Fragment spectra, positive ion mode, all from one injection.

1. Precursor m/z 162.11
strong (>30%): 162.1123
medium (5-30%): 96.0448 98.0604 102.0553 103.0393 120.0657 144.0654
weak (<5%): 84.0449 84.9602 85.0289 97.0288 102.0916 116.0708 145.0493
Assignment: Small ions: 116.0708 C5H10NO2+, 102.0553 C4H8NO2+. Observed at 0.6 min.

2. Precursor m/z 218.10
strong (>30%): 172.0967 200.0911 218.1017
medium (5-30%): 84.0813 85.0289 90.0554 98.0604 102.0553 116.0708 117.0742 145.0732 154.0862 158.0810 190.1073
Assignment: Small ions: 90.0554 C3H8NO2+. Observed at 0.6 min.

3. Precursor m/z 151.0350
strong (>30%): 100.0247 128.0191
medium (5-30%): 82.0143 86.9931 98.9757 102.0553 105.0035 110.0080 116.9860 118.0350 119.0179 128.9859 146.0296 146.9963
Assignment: Probably not a sample metabolite as such: magnesium adduct ion, MgC5H7N2O2+. (p = 0.79). Observed at 0.5 min.

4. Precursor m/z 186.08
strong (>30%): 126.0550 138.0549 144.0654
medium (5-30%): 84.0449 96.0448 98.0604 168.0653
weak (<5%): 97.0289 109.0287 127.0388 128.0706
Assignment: Not annotated. Observed at 0.5 min.

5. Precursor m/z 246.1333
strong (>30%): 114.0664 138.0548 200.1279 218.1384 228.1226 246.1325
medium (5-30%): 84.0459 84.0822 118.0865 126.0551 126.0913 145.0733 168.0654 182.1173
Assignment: Small ions: 126.0913 C7H12NO+, 126.0551 C6H8NO2+, 118.0865 C5H12NO2+, 114.0664 C4H8N3O+. Observed at 0.7 min.

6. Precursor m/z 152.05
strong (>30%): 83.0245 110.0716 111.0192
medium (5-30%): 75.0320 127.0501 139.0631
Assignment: Unknown. Observed at 0.1 min.

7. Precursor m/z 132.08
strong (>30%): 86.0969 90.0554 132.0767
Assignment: Unassigned. Observed at 0.5 min.

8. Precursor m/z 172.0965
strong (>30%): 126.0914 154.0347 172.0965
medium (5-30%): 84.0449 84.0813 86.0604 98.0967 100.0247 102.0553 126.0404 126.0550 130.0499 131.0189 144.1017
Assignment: Small ions: 130.0499 C5H8NO3+, 126.0914 C7H12NO+, 126.0550 C6H8NO2+, 102.0553 C4H8NO2+, 98.0967 C6H12N+, 86.0604 C4H8NO+, 84.0813 C5H10N+, 84.0449 C4H6NO+. Commonly read as 84.0813 (lysine or pipecolate immonium), though other structures fit. Observed at 0.7 min.

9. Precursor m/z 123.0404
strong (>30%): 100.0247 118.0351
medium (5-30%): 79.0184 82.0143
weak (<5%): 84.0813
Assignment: Probably not a sample metabolite as such: magnesium adduct ion, MgC4H7N2O+. (p = 0.92). Observed at 0.4 min.

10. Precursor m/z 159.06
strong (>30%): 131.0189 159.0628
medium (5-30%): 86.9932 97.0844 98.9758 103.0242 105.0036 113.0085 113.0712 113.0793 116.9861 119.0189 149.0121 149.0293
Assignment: Small ions: 113.0712 C5H9N2O+. Observed at 0.6 min.

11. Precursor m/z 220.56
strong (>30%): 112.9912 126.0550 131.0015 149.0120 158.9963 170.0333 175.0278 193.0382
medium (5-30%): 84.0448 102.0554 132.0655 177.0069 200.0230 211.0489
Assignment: Unassigned. Observed at 0.6 min.

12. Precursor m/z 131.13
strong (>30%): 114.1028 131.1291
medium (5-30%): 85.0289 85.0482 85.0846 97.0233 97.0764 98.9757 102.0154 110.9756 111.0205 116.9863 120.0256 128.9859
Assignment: Small ions: 114.1028 C5H12N3+. Observed at 0.6 min.

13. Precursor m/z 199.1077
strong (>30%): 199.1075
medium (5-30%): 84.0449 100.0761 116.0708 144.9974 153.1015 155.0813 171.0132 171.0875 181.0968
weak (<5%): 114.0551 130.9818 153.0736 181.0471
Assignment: Small ions: 171.0875 C6H11N4O2+, 116.0708 C5H10NO2+, 114.0551 C5H8NO2+, 100.0761 C5H10NO+, 84.0449 C4H6NO+. Commonly read as 84.0449 (glutamate or glutamine fragment), though other structures fit. Observed at 0.7 min.

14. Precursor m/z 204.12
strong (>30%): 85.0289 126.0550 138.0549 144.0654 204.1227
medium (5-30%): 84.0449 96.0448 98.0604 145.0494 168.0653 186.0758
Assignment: Small ions: 144.0654 C6H10NO3+. Observed at 0.5 min.

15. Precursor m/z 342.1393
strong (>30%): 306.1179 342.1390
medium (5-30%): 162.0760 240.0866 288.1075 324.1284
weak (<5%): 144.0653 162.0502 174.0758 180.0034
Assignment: Small ions: 144.0653 C6H10NO3+. Observed at 0.5 min.

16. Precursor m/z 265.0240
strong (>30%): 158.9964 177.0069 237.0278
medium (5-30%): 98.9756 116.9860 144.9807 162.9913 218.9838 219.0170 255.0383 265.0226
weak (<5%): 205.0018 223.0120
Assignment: Probably not a sample metabolite as such: calcium adduct ion, CaC7H13O8+. (p = 0.63). Observed at 0.5 min.

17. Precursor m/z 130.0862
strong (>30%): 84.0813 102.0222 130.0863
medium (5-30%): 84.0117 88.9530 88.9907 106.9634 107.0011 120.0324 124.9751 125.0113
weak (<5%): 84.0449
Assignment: Small ions: 84.0813 C5H10N+. Commonly read as 84.0813 (lysine or pipecolate immonium), though other structures fit. Observed at 0.4 min.

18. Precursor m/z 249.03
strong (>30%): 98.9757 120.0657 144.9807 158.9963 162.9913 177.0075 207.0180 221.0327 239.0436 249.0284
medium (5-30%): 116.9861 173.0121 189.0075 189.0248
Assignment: Not annotated. Observed at 0.6 min.

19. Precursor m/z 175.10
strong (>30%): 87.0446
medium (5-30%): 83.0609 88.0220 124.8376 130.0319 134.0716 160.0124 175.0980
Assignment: Small ions: 83.0609 C4H7N2+. Observed at 0.1 min.

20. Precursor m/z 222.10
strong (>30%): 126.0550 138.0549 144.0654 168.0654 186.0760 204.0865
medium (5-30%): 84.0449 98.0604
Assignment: Small ions: 98.0604 C5H8NO+, 84.0449 C4H6NO+. Observed at 0.5 min.

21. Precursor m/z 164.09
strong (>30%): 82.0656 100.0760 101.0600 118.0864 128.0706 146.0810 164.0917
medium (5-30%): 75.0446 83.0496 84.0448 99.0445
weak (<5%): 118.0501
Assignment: Small ions: 146.0810 C6H12NO3+, 118.0864 C5H12NO2+. Observed at 0.6 min.

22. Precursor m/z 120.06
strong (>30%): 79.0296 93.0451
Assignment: Unassigned. Observed at 0.0 min.

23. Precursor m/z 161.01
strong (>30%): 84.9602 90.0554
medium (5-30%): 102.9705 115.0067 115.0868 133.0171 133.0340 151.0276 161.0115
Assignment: Not annotated. Observed at 0.6 min.

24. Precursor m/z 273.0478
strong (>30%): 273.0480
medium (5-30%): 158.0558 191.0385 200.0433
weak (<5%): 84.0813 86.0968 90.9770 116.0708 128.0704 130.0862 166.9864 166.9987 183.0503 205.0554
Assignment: Small ions: 116.0708 C5H10NO2+. Observed at 0.5 min.

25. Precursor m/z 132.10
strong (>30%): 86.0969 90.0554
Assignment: Unknown. Observed at 0.5 min.

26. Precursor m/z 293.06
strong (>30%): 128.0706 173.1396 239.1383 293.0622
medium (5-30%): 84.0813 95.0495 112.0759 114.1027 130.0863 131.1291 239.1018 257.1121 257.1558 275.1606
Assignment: Small ions: 128.0706 C6H10NO2+, 112.0759 C6H10NO+, 95.0495 C6H7O+, 84.0813 C5H10N+. Commonly read as 84.0813 (lysine or pipecolate immonium), though other structures fit. Observed at 0.5 min.

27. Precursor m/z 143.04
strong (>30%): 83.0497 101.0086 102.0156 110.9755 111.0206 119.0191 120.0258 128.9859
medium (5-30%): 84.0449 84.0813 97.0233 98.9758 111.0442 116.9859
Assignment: Small ions: 84.0449 C4H6NO+, 83.0497 C5H7O+. Commonly read as 84.0449 (glutamate or glutamine fragment), though other structures fit. Observed at 0.6 min.

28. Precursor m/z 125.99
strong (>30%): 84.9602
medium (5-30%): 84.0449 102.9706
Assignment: Reads as inorganic or metal-containing ion. A better scan would help confirm this. (p = 0.78). Observed at 0.5 min.

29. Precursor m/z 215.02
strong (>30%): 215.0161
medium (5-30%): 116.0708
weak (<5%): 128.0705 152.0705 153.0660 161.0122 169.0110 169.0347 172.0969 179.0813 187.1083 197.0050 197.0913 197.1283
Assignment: No annotation. Observed at 0.7 min.

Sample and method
Source: Homo sapiens
MS platform: Q Exactive
Sample metadata: method: Q Exactive; material: feces
Project: AMG SeedGrant
Tags: fecal, American gut, uk gut
